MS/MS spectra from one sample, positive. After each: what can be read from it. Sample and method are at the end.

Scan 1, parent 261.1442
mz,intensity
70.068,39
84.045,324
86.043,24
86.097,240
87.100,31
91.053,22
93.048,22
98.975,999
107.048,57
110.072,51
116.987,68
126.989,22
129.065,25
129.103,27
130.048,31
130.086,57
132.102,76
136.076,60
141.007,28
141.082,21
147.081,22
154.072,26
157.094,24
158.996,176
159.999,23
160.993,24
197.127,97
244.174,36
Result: Ion formula probably C11H21N2O5+. Some main peaks are unassigned, so the spectrum may be mixed. Elutes at 0.8 min.

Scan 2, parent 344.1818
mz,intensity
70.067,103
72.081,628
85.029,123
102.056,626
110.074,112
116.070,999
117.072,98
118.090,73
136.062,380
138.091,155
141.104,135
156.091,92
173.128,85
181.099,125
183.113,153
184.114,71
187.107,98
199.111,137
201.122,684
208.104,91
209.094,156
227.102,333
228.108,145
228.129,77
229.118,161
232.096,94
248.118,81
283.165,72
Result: Tentatively Glu-Val-Pro, CC(C)C(NC(=O)C(N)CCC(=O)O)C(=O)N1CCCC1C(=O)O or a related isomer (C15H25N3O6, [M+H]+). Likely class: Carboxylic acids and derivatives. Estimated probability 0.51. Elutes at 0.8 min.
Fragment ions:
  283.165 = C14H23N2O4+ (loss of CH3NO2)
  232.096 = C13H14NO3+
  229.118 = C10H17N2O4+
  227.102 = C10H15N2O4+
  201.122 = C9H17N2O3+
  199.111 = C14H15O+
  187.107 = C8H15N2O3+
  183.113 = C9H15N2O2+
  181.099 = C14H13+
  173.128 = C8H17N2O2+
  138.091 = C8H12NO+
  136.062 = C4H10NO4+
  116.070 = C5H10NO2+
  102.056 = C4H8NO2+
  85.029 = C4H5O2+
  72.081 = C4H10N+
Structure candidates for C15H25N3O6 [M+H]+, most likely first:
  Glu-Val-Pro, CC(C)C(NC(=O)C(N)CCC(=O)O)C(=O)N1CCCC1C(=O)O 51%
  something else 49%

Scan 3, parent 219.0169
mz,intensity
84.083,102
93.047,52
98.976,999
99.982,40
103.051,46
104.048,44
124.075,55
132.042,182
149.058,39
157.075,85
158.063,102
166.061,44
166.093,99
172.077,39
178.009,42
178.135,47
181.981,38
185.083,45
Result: Reads as inorganic or metal-containing ion. A better scan would help confirm this. Estimated probability 0.69. Elutes at 0.9 min.

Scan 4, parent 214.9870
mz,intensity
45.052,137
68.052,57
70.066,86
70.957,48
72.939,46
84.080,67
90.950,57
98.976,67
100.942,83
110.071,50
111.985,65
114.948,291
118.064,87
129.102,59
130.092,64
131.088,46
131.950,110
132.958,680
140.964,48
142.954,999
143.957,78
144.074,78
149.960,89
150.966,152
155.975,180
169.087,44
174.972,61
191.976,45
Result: Reads as inorganic or metal-containing ion. Estimated probability 0.80. Elutes at 1.1 min.

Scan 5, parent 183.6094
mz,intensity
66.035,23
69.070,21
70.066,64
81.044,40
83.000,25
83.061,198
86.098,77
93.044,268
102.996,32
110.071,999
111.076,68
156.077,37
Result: Unassigned. Elutes at 0.6 min.

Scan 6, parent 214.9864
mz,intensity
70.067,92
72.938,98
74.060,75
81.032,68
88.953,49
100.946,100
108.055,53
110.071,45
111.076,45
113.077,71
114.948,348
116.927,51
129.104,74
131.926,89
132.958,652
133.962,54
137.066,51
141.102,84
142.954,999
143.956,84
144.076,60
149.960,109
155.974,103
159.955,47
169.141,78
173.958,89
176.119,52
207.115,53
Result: Reads as inorganic or metal-containing ion. Estimated probability 0.80. Elutes at 1.1 min.

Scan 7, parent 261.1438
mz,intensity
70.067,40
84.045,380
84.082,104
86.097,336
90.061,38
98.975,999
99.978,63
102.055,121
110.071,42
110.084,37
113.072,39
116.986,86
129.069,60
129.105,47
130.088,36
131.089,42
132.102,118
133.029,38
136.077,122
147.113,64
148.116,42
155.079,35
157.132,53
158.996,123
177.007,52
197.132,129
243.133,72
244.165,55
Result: Ion formula probably C11H21N2O5+. Some main peaks are unassigned, so the spectrum may be mixed. Elutes at 0.8 min.

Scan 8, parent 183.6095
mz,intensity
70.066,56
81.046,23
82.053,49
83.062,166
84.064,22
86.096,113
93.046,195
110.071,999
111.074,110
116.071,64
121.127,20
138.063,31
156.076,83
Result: No confident match or formula. Elutes at 0.9 min.

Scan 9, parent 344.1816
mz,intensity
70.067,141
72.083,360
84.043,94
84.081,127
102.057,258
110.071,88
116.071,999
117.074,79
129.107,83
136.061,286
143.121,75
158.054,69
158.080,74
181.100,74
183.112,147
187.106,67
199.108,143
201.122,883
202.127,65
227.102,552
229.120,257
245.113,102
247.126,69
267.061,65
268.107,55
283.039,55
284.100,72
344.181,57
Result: Ion formula probably C15H26N3O6+. Estimated probability 0.51. Elutes at 0.8 min.
Fragment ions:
  344.181 = C15H26N3O6+ (precursor)
  245.113 = C10H17N2O5+ (loss of C5H9NO)
  227.102 = C10H15N2O4+
  201.122 = C9H17N2O3+
  199.108 = C9H15N2O3+
  187.106 = C8H15N2O3+
  183.112 = C9H15N2O2+
  181.100 = C14H13+
  158.080 = C7H12NO3+
  136.061 = C4H10NO4+
  116.071 = C5H10NO2+
  110.071 = C5H8N3+
  84.081 = C5H10N+
  84.043 = C4H6NO+
  70.067 = C4H8N+

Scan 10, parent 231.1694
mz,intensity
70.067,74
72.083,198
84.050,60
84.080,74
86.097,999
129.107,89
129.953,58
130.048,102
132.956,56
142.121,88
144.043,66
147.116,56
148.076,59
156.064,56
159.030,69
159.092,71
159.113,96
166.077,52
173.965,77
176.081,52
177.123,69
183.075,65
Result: Ion formula probably C11H23N2O3+. Estimated probability 0.55. Elutes at 0.7 min.
Fragment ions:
  177.123 = C7H17N2O3+ (loss of C4H6)
  159.113 = C7H15N2O2+ (loss of C4H8O)
  142.121 = C8H16NO+ (loss of C3H7NO2)
  86.097 = C5H12N+
  84.080 = C5H10N+

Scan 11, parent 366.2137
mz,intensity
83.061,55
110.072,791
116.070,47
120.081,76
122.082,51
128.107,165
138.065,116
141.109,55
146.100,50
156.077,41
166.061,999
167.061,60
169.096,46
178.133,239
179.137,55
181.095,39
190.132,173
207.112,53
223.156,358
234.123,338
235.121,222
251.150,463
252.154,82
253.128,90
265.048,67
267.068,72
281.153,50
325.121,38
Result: Ion C17H28N5O4+, likely [M+H]+ of C17H27N5O4; structure open. A better scan would help confirm this. Estimated probability 0.90. Elutes at 0.8 min.
Fragment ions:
  253.128 = C11H17N4O3+
  251.150 = C12H19N4O2+
  235.121 = C16H15N2+
  234.123 = C12H16N3O2+
  223.156 = C11H19N4O+
  207.112 = C11H15N2O2+
  190.132 = C11H16N3+
  178.133 = C10H16N3+
  167.061 = C11H7N2+
  166.061 = C7H8N3O2+
  156.077 = C6H10N3O2+
  138.065 = C6H8N3O+
  128.107 = C7H14NO+
  122.082 = C4H12NO3+
  120.081 = C8H10N+
  116.070 = C5H10NO2+
  110.072 = C5H8N3+
  83.061 = C4H7N2+
Structure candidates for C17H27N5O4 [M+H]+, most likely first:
  CC(C)CC(N)C(=O)NC(Cc1cnc[nH]1)C(=O)N1CCCC1C(=O)O 38%
  CCC(C)C(N)C(=O)NC(Cc1cnc[nH]1)C(=O)N1CCCC1C(=O)O 9%
  something else 53%

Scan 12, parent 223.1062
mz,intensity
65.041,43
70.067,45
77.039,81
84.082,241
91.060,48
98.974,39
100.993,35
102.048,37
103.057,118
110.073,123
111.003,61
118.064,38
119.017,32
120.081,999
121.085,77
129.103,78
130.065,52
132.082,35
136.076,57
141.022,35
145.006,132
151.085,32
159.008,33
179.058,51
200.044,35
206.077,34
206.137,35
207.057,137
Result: Ion C11H15N2O3+, likely [M+H]+ of C11H14N2O3; structure open. Estimated probability 0.78. Elutes at 0.9 min.
Fragment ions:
  136.076 = C8H10NO+ (loss of C3H5NO2)
  130.065 = C9H8N+ (loss of C2H7NO3)
  120.081 = C8H10N+
  84.082 = C5H10N+
  77.039 = C6H5+

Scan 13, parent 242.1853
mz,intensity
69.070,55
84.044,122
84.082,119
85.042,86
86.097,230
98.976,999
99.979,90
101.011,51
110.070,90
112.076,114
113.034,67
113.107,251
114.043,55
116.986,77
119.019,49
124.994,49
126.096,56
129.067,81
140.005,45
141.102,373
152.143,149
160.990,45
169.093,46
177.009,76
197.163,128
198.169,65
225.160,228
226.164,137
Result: Losses from the precursor: NH3 to 225.160, CH3NO to 197.163. Low-mass fragments fit 113.107 C6H13N2+, 86.097 C5H12N+, 84.082 C5H10N+, 69.070 C5H9+. Possible markers: 86.097 (leucine or isoleucine immonium). Elutes at 1.0 min.

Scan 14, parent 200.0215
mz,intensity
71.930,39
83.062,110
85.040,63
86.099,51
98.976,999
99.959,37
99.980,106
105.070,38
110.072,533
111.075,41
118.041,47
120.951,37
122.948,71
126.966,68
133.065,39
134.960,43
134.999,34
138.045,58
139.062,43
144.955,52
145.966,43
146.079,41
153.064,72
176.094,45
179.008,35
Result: Reads as inorganic or metal-containing ion. A better scan would help confirm this. Estimated probability 0.77. Elutes at 1.0 min.

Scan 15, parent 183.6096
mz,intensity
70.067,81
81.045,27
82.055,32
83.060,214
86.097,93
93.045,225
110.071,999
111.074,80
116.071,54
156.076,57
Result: No annotation. Elutes at 0.9 min.

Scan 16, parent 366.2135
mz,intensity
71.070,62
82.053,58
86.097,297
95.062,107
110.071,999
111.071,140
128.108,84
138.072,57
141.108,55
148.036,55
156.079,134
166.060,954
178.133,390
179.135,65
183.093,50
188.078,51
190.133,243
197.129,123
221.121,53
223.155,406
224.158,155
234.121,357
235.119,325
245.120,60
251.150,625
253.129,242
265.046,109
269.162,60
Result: Ion C17H28N5O4+, likely [M+H]+ of C17H27N5O4; structure open. A better scan would help confirm this. Estimated probability 0.92. Elutes at 0.8 min.
Fragment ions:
  253.129 = C11H17N4O3+
  251.150 = C12H19N4O2+
  235.119 = C11H15N4O2+
  223.155 = C11H19N4O+
  197.129 = C10H17N2O2+
  190.133 = C11H16N3+
  188.078 = C5H10N5O3+
  183.093 = C12H11N2+
  178.133 = C10H16N3+
  166.060 = C7H8N3O2+
  148.036 = C3H6N3O4+
  128.108 = C7H14NO+
  110.071 = C5H8N3+
  86.097 = C5H12N+
Structure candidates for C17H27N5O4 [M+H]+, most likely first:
  CC(C)CC(N)C(=O)NC(Cc1cnc[nH]1)C(=O)N1CCCC1C(=O)O 42%
  CCC(C)C(N)C(=O)NC(Cc1cnc[nH]1)C(=O)N1CCCC1C(=O)O 10%
  something else 48%

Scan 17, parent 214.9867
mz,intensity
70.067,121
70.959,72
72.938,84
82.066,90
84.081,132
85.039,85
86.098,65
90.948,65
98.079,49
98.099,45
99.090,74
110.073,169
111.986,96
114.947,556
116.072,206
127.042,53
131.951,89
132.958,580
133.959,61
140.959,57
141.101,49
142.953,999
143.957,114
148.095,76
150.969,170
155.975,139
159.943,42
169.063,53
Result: Reads as inorganic or metal-containing ion. Estimated probability 0.80. Elutes at 0.9 min.

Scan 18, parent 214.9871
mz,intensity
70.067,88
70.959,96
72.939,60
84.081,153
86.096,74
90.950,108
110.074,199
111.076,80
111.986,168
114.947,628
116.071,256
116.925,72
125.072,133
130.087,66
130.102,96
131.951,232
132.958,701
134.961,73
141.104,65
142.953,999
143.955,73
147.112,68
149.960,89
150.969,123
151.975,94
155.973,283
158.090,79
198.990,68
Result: Reads as inorganic or metal-containing ion. Estimated probability 0.80. Elutes at 0.9 min.

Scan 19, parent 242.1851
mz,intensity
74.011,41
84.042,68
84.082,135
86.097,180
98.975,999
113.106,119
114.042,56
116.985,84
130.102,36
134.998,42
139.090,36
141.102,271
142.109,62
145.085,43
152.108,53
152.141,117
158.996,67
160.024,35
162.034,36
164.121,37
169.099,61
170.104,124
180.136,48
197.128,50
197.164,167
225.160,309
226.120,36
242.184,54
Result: Losses from the precursor: NH3 to 225.160, CH3NO to 197.164. Low-mass fragments fit 113.106 C6H13N2+, 86.097 C5H12N+, 84.082 C5H10N+. Possible markers: 86.097 (leucine or isoleucine immonium). Elutes at 1.0 min.

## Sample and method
MS platform: impact
Preparation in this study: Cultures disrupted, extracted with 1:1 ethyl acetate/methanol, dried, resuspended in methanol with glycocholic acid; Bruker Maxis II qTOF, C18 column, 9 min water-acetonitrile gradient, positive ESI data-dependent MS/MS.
Time: 72 h
Setting: static 24-well plate, 37 C
Run type: medium control
Medium: LB
Data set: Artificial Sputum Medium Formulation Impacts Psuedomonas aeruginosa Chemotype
Keywords: artificial sputum medium, ASM, Biofilm
Accession: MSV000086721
